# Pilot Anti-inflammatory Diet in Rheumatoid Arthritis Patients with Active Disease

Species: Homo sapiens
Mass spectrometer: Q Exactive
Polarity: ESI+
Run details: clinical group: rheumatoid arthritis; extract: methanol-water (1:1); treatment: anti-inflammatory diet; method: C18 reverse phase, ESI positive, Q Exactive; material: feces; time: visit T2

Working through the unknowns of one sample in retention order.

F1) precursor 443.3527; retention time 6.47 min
63.022:5 65.018:5 80.991:6 95.087:12[C7H11+] 149.096:100[C10H13O+] 154.138:7 156.825:6 165.092:11[C10H13O2+] 188.073:7 189.937:6
Best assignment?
The ion is C29H47O3+. Likely class: Prenol lipids. This scan alone may not settle the call. Confidence 0.98.

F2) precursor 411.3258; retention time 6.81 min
55.055:4 57.071:7[C4H9+] 69.071:30[C5H9+] 81.071:6[C6H9+] 83.086:10[C6H11+] 95.086:11[C7H11+] 97.101:5[C7H13+] 107.086:4[C8H11+] 109.102:11[C8H13+] 121.102:4 123.118:5[C9H15+] 135.117:5[C10H15+] 147.116:3 149.096:16[C10H13O+] 149.133:4[C11H17+] 161.133:4 171.080:3 173.096:57[C12H13O+] 175.112:28[C12H15O+] 191.107:100[C12H15O2+] 213.128:3 215.143:8[C15H19O+] 227.143:4[C16H19O+] 285.222:5[C20H29O+] 323.235:3 393.315:28[C28H41O+ (H2O lost)] 411.324:32[C28H43O2+ (precursor)]
Which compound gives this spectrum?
Likely formula C28H42O2 ([M+H]+, ion C28H43O2+). Likely class: Steroids and steroid derivatives. Confidence 0.87.
Possible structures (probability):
CC(C)C(C)C=CC(C)C1CCC2C3=C(CCC21C)C1(C)CCC(O)CC1=CC3=O as [M+H]+: 0.44
Ergosterol peroxide, CC(C)C(C)C=CC(C)C1CCC2C1(C)CCC1C23C=CC2(CC(O)CCC12C)OO3 as [M+H-H2O]+: 0.04
not listed: 0.52

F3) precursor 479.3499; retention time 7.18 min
54.986:5 86.086:5 160.087:9 174.102:5 236.791:5 241.157:8[C15H22NaO+] 245.151:7[C14H22NaO2+] 259.167:7[C15H24NaO2+] 295.203:12[C19H28NaO+] 309.219:13[C20H30NaO+] 311.200:11[C19H28NaO2+] 313.215:24[C19H30NaO2+] 327.230:51[C20H32NaO2+] 353.246:13[C22H34NaO2+] 379.261:31[C24H36NaO2+] 381.276:7[C24H38NaO2+ (C6H10O lost)] 395.255:6 421.306:14 447.325:34[C29H44NaO2+ (CH4O lost)] 461.339:44[C30H46NaO2+ (H2O lost)] 479.350:100[C30H48NaO3+ (precursor)]
What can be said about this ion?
Tentative composition C30H48NaO3+. Confidence 0.68.
Possible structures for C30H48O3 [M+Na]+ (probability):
C=C1CCC(=C(C)C=O)C(CCCO)C1(C)CCC=C(C)CC(O)C=C(C)CCC=C(C)C: 0.10
not listed: 0.90

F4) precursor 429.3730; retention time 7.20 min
55.055:4 57.071:7[C4H9+] 69.071:17[C5H9+] 71.086:11[C5H11+] 81.071:11[C6H9+] 83.086:9[C6H11+] 85.102:10[C6H13+] 95.086:15[C7H11+] 105.071:6[C8H9+] 107.086:6[C8H11+] 109.102:14[C8H13+] 111.118:6[C8H15+] 121.102:6[C9H13+] 131.060:5 131.086:6[C10H11+] 133.102:18[C10H13+] 135.117:11[C10H15+] 147.117:4[C11H15+] 149.096:8[C10H13O+] 157.102:12[C12H13+] 159.117:8[C12H15+] 161.133:8[C12H17+] 163.112:7[C11H15O+] 165.091:12[C10H13O2+] 177.128:5[C12H17O+] 189.130:5 199.150:5 253.195:6 393.351:18 411.362:100[C29H47O+ (H2O lost)] 429.375:38[C29H49O2+ (precursor)]
What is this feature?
Likely formula C29H48O2 ([M+H]+, ion C29H49O2+). Likely class: Steroids and steroid derivatives. Confidence 0.73.
Possible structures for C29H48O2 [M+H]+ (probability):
6alpha-hydroxystigmast-4-en-3-one, CCC(CCC(C)C1CCC2C3CC(O)C4=CC(=O)CCC4(C)C3CCC12C)C(C)C: 0.13
CCC(CCC(C)C1CCC2C3C(=O)C=C4CC(O)CCC4(C)C3CCC12C)C(C)C: 0.08
not listed: 0.79

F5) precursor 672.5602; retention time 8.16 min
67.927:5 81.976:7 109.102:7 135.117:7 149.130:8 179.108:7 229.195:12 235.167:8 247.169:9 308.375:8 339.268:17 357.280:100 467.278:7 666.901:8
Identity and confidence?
By mass alone: 135.117 C10H15+, 109.102 C8H13+. No confident formula. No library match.
